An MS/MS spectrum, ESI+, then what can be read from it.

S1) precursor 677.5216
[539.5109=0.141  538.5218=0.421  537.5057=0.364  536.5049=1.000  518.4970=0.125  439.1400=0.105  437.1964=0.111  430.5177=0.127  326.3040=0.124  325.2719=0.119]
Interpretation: Tentatively the lipid PE-Cer 34:1;O3 (C36H73N2O7P, [M+H]+). Estimated probability 0.58. It comes off at 7.7 min.
Annotated peaks: 539.5109 C33H67N2O3+; 536.5049 C34H66NO3+; 326.3040 C20H40NO2+; 325.2719 C20H37O3+

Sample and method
Acquired on: maXis
Run type: blank
Data set: CF Strains Todd Hewitt Agar
Accession: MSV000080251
